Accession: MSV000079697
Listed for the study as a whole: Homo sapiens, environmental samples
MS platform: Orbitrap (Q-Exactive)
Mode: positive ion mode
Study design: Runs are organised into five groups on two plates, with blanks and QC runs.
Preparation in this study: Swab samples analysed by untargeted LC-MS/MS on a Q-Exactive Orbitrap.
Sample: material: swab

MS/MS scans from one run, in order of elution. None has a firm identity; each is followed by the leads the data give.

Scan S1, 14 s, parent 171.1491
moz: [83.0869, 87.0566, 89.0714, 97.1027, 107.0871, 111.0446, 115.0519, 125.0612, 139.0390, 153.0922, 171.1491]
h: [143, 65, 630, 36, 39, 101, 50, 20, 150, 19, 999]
label: [null, null, "C3H9N2O+ (loss of C6H10)", null, null, null, null, null, null, null, "precursor"]
ID: Likely formula C9H18N2O ([M+H]+, ion C9H19N2O+).
Ranked candidates for C9H18N2O [M+H]+: 3-Cyclohexyl-1,1-dimethylurea, CN(C)C(=O)NC1CCCCC1, p=0.24 | 1-Cyclohexyl-3-ethylurea, CCNC(=O)NC1CCCCC1, p=0.05 | something else, p=0.71

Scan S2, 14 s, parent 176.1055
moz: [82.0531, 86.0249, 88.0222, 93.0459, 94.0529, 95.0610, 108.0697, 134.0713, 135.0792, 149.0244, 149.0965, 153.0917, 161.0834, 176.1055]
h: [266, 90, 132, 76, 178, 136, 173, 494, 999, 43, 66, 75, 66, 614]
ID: Small ions: 134.0713 C7H8N3+.

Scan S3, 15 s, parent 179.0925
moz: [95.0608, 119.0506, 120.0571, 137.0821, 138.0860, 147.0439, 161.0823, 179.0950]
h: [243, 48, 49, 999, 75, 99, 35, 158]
label: ["C5H7N2+ (loss of C3H4N2O)", null, null, "C6H9N4+ (loss of C2H2O)", null, null, null, null]
ID: Tentative composition C8H11N4O+.

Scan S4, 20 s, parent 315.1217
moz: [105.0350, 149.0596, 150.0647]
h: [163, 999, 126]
label: [null, "C9H9O2+", null]
ID: Tentative composition C18H19O5+. A better scan would help confirm this.
Ranked candidates for C18H18O5 [M+H]+: Diethylene glycol dibenzoate, O=C(OCCOCCOC(=O)c1ccccc1)c1ccccc1, p=0.11 | something else, p=0.89

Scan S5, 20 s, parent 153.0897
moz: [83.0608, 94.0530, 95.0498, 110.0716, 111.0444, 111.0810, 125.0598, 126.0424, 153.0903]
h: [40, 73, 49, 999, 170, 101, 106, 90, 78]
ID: Likely formula C9H12O2 ([M+H]+, ion C9H13O2+).

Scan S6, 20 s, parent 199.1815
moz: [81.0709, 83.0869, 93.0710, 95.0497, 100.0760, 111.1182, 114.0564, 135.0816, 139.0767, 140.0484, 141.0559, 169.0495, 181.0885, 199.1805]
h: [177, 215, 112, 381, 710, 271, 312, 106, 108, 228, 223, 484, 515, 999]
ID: Likely inorganic or metal-containing ion. A better scan would help confirm this.

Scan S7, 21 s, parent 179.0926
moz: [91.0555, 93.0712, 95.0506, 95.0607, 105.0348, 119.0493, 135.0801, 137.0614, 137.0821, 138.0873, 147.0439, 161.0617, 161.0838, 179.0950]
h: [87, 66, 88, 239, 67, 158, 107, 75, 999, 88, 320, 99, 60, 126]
label: [null, null, null, "C5H7N2+ (loss of C3H4N2O)", null, null, null, null, "C6H9N4+ (loss of C2H2O)", null, null, null, null, null]
ID: Tentative composition C8H11N4O+. A better scan would help confirm this.

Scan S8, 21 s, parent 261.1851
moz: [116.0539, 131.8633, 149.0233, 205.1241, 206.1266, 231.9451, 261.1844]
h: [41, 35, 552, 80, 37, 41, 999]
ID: Tentative composition C17H25O2+. A better scan would help confirm this.

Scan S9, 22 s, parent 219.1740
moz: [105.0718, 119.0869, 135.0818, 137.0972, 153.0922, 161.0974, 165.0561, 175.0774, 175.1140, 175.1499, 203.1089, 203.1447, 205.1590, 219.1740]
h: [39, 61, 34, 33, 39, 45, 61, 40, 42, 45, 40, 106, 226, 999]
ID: Tentative composition C15H23O+.

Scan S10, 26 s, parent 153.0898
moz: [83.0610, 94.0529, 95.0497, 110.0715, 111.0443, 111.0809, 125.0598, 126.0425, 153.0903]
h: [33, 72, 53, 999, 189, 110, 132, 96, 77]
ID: Likely formula C9H12O2 ([M+H]+, ion C9H13O2+).

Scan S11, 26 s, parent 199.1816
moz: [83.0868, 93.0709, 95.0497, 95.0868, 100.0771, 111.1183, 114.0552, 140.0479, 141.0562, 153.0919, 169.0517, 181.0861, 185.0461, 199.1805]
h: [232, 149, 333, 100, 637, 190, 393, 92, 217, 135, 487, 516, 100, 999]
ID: Likely inorganic or metal-containing ion. A better scan would help confirm this.

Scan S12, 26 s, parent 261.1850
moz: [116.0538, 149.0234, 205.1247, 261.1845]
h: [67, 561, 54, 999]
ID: Tentative composition C17H25O2+. A better scan would help confirm this.

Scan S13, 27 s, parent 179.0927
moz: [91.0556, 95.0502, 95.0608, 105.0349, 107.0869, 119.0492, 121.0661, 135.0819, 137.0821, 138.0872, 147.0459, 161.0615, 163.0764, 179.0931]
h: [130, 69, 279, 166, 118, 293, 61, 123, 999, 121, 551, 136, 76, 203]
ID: Tentative composition C8H11N4O+. A better scan would help confirm this.

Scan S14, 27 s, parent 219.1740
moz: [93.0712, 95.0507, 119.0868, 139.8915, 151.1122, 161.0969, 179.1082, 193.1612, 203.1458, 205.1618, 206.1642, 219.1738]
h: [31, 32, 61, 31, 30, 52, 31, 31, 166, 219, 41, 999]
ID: Composition C15H23O+; not identified further.

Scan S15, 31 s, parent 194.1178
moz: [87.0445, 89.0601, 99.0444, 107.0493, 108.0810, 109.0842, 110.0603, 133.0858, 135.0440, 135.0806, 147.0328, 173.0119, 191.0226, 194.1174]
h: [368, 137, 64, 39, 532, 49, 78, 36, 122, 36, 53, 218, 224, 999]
label: ["C4H7O2+", null, "C5H7O2+ (loss of C6H9N)", "C7H7O+ (loss of C4H9NO)", "C7H10N+ (loss of C4H6O2)", null, "C6H8NO+ (loss of C5H8O)", null, "C8H7O2+ (loss of C3H9N)", null, null, null, null, "precursor"]
ID: Composition C11H16NO2+; not identified further. A better scan would help confirm this.

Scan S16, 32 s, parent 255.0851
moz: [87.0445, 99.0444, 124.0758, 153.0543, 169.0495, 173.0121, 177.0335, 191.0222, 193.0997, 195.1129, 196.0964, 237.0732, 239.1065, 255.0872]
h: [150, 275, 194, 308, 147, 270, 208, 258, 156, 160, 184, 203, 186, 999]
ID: Tentative composition C12H15O6+. A better scan would help confirm this.

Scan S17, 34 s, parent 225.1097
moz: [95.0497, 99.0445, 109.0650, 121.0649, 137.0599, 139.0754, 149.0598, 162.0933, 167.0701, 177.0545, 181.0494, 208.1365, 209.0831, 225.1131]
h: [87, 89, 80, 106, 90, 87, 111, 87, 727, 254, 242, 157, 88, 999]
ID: Small ions: 99.0445 C5H7O2+.

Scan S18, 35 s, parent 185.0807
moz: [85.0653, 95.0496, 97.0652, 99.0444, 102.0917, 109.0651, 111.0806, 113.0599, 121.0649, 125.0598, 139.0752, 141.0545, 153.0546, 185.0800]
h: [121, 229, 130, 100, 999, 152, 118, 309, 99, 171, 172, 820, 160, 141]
label: ["C5H9O+", "C6H7O+ (loss of C3H6O3)", "C6H9O+ (loss of C3H4O3)", "C5H7O2+ (loss of C4H6O2)", null, "C7H9O+ (loss of C2H4O3)", "C7H11O+ (loss of C2H2O3)", "C6H9O2+ (loss of C3H4O2)", "C8H9O+ (loss of CH2O2 + H2O)", "C7H9O2+ (loss of C2H4O2)", "C8H11O2+ (loss of CH2O2)", "C7H9O3+ (loss of C2H4O)", "C8H9O3+ (loss of CH4O)", "precursor"]
ID: Likely formula C9H12O4 ([M+H]+, ion C9H13O4+).

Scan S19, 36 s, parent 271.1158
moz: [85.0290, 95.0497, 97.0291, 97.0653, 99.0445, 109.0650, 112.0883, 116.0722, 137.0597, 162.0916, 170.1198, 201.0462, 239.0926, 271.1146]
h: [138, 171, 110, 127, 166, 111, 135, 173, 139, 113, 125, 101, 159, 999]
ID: Small ions: 109.0650 C7H9O+, 99.0445 C5H7O2+, 97.0653 C6H9O+, 95.0497 C6H7O+, 85.0290 C4H5O2+.

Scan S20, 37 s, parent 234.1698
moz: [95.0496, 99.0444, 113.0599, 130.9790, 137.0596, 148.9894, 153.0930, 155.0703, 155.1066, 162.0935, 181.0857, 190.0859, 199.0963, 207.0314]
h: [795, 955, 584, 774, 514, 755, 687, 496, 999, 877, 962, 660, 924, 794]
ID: Likely formula C11H20O4 ([M+NH4]+, ion C11H24NO4+). Some main peaks are unassigned, so the spectrum may be mixed.

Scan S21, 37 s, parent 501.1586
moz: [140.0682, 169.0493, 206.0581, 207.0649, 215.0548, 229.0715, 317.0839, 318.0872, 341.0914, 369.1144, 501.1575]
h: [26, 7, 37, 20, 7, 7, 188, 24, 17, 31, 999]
label: [null, null, "C11H10O4+•", "C11H11O4+", null, null, "C11H18NaO9+", null, null, "C15H22NaO9+", "precursor"]
ID: [M+Na]+ of C20H30O13; a weak lead is COc1cc(OC)c(OC2OC(COC3OCC(O)(CO)C3O)C(O)C(O)C2O)c(OC)c1 or something close to it.

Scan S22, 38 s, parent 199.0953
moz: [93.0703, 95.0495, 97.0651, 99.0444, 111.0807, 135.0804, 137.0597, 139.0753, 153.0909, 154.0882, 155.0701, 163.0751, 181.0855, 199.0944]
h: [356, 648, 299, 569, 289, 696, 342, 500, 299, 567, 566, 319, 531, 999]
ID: Losses from the precursor: H2O to 181.0855, 2 H2O to 163.0751, CH2O2 to 153.0909, C2H4O2 to 139.0753. Small ions: 155.0701 C8H11O3+, 111.0807 C7H11O+, 99.0444 C5H7O2+, 97.0651 C6H9O+, 95.0495 C6H7O+, 93.0703 C7H9+.

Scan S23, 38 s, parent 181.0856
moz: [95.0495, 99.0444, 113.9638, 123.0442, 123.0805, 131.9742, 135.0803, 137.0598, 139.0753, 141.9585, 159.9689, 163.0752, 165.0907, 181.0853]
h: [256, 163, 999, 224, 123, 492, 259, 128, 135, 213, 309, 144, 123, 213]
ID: Tentative composition C10H13O3+.

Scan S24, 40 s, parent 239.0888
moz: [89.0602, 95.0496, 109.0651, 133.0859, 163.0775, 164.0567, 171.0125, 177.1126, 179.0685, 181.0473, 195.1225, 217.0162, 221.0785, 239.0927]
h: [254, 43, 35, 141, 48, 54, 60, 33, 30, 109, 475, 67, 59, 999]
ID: Losses from the precursor: H2O to 221.0785, C2H5NO2 to 164.0567. Small ions: 164.0567 C6H6N5O+, 133.0859 C6H13O3+, 109.0651 C7H9O+, 95.0496 C6H7O+, 89.0602 C4H9O2+. Possible markers: 133.0859 (polyethylene glycol unit), 89.0602 (polyethylene glycol unit).

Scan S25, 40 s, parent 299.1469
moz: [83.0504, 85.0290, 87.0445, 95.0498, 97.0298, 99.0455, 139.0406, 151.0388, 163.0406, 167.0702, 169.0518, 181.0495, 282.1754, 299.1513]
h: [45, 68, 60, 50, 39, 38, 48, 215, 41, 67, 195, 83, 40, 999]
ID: Small ions: 87.0445 C4H7O2+, 85.0290 C4H5O2+.

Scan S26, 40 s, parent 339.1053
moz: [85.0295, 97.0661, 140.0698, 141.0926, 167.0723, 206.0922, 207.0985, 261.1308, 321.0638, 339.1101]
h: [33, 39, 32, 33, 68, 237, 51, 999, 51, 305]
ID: Tentative composition C14H20NaO8+. A better scan would help confirm this. Some main peaks are unassigned, so the spectrum may be mixed.

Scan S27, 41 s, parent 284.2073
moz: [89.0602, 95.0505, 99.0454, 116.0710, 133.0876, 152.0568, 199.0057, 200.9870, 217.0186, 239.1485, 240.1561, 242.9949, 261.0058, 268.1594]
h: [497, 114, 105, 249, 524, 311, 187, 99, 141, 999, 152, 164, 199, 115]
label: ["C4H9O2+", null, null, null, null, null, null, null, null, "C10H23O6+ (loss of C2H7N)", null, null, null, null]
ID: Composition C12H30NO6+; not identified further. A better scan would help confirm this.

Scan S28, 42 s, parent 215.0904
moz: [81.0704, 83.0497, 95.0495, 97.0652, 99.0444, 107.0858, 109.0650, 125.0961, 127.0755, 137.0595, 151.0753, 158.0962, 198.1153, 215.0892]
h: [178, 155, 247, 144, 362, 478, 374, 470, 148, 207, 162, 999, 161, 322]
label: ["C6H9+", "C5H7O+", "C6H7O+", "C6H9O+", "C5H7O2+", "C8H11+", "C7H9O+", null, "C7H11O2+ (loss of C3H4O3)", "C8H9O2+ (loss of C2H6O3)", "C9H11O2+ (loss of CH2O2 + H2O)", null, null, "precursor"]
ID: Tentative composition C10H15O5+.

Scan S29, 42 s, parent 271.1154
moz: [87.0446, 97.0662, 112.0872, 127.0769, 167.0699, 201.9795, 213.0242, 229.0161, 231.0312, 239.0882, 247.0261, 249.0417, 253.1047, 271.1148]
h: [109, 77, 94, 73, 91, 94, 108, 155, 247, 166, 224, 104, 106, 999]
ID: Losses from the precursor: H2O to 253.1047, CH4O to 239.0882. Small ions: 112.0872 C5H10N3+, 87.0446 C4H7O2+.
